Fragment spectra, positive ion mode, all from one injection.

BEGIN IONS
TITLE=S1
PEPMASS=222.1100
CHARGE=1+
222.1128 999 C12H16NO3+ (precursor)
73.0286 176 C3H5O2+
119.0491 148 C8H7O+
178.1224 132 C11H16NO+
84.9597 113
89.0599 100
58.0657 53 C3H8N+
212.9145 50
192.9650 41
102.9704 36
194.9051 35
204.1010 33
87.0440 28 C4H7O2+
180.9836 28
END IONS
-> Ion C12H16NO3+, likely [M+H]+ of C12H15NO3; structure open. RT 19 s.

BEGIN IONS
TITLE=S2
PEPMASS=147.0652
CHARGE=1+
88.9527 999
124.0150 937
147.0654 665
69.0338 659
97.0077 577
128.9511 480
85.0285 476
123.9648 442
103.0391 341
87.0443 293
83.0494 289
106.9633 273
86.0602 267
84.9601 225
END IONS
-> The ion is C6H11O4+. Some main peaks are unassigned, so the spectrum may be mixed. RT 20 s.

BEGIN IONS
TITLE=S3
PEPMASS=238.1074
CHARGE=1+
238.1074 999 C12H16NO4+ (precursor)
220.0971 329 C12H14NO3+
89.0597 166 C4H9O2+
174.9912 71
84.9601 67
133.0861 38 C6H13O3+
193.0016 37
232.8782 35
87.0442 33 C4H7O2+
164.1067 25 C10H14NO+
221.1004 24
175.0966 23
176.1075 22 C11H14NO+
172.9426 20
END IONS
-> Ion C12H16NO4+, likely [M+H]+ of C12H15NO4; structure open. RT 20 s.

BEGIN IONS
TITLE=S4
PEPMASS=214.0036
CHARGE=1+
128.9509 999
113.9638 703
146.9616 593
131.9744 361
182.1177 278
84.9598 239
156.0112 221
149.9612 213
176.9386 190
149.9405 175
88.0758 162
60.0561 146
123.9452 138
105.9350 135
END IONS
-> Reads as inorganic or metal-containing ion. RT 21 s.

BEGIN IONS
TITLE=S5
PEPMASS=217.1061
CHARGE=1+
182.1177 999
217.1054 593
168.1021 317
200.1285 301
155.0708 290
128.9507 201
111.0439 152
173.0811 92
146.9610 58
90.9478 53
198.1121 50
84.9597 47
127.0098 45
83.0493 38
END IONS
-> Best ion formula, uncertain: C9H14N4NaO+. A better scan would help confirm this. RT 20 s.

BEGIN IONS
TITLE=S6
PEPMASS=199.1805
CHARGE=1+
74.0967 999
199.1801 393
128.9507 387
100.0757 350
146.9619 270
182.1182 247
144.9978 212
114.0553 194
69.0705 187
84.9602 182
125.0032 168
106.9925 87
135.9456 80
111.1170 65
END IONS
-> The ion is C11H23N2O+. A better scan would help confirm this. RT 19 s.

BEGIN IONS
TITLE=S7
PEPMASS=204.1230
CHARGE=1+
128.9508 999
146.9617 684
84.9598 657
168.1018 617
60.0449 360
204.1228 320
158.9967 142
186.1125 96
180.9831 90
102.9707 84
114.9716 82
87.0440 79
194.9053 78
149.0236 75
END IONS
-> Best ion formula, uncertain: C9H18NO4+. Some main peaks are unassigned, so the spectrum may be mixed. RT 20 s.

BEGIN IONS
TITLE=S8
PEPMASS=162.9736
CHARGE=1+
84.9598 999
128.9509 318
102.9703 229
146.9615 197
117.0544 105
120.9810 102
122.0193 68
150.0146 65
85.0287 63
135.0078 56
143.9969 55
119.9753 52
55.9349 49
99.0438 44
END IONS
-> Reads as inorganic or metal-containing ion. A better scan would help confirm this. RT 19 s.

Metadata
MS platform: Q Exactive
Preparation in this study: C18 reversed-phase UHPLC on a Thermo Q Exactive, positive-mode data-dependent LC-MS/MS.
This injection: material: standard mix; run type: standard; method: C18 reversed-phase UHPLC, Q Exactive, positive mode
Study: EMP 500 Metabolomics
Accession: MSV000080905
